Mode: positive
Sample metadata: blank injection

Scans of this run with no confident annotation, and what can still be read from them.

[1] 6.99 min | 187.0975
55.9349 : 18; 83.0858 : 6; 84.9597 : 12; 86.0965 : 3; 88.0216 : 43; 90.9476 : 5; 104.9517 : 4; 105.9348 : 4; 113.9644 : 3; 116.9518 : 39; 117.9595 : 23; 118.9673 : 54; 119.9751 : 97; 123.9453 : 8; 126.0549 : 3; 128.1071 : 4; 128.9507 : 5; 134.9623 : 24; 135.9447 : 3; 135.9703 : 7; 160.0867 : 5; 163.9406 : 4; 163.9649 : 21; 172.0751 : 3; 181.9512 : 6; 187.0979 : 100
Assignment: Reads as inorganic or metal-containing ion.

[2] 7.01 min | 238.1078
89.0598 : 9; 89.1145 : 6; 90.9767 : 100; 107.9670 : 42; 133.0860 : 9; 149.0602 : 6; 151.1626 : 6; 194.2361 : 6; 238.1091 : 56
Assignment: Unassigned.

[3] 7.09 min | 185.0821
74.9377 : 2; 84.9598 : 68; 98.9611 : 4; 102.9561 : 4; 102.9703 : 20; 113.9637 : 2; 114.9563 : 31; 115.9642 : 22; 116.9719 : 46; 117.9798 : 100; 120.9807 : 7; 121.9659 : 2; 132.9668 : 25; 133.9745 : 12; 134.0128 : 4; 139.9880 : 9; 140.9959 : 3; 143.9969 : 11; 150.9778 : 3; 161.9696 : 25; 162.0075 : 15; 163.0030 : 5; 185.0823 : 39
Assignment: Reads as inorganic or metal-containing ion.

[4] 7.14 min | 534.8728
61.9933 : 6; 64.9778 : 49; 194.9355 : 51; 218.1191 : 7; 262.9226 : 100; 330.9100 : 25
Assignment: Reads as inorganic or metal-containing ion.

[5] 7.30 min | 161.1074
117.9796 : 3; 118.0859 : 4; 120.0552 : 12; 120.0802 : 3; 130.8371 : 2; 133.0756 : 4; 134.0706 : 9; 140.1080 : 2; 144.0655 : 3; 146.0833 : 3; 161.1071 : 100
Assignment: Mass differences fit C2H4 to 133.0756.

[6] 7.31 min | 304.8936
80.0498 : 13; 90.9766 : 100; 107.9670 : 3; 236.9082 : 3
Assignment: Reads as inorganic or metal-containing ion.

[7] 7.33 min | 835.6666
86.0965 : 31 <C5H12N+>; 124.9997 : 6; 146.9819 : 19 <C2H5NaO4P+>; 184.0733 : 100; 185.0765 : 6; 652.6024 : 6; 776.5847 : 5
Assignment: Ion formula probably C47H93N2NaO6P+.

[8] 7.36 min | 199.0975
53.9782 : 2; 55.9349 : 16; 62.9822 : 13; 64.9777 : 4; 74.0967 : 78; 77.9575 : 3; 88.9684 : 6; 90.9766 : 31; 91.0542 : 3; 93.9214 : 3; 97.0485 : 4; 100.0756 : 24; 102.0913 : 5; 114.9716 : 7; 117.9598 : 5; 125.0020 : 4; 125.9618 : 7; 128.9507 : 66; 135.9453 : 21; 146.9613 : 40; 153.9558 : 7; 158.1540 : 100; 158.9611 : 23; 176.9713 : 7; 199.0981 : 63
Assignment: Unassigned.

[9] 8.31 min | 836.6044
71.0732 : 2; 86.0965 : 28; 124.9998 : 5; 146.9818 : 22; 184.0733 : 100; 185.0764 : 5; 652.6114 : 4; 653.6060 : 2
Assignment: Likely the lipid PC 40:6 (C48H84NO8P, [M+H]+). The selected precursor is its M+2 isotope peak.

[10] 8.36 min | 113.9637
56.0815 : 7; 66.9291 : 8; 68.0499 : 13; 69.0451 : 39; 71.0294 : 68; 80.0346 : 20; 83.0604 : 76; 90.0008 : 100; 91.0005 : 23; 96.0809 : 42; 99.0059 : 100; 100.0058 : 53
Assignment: Probably not a sample metabolite as such: iron adduct ion, FeC2H4NO+. This scan alone may not settle the call.

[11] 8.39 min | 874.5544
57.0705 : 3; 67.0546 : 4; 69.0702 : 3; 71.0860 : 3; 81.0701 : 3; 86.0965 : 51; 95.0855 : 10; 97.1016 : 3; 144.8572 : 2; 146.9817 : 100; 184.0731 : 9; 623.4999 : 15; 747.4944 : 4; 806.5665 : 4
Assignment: Unassigned.

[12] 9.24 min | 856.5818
57.0704 : 4 <C4H9+>; 63.9005 : 3; 69.0223 : 3; 71.0858 : 3; 79.0546 : 4; 81.0701 : 6 <C6H9+>; 85.1012 : 3; 86.0965 : 74 <C5H12N+>; 95.0855 : 4 <C7H11+>; 107.0852 : 3; 146.9816 : 100 <C2H5NaO4P+>; 168.1518 : 4; 176.1348 : 3; 184.0733 : 8; 561.4339 : 4; 640.2236 : 4; 652.4294 : 4; 673.5159 : 31; 674.5168 : 4; 797.5043 : 5
Assignment: Likely the lipid PC 40:6 (C48H84NO8P, [M+Na]+).
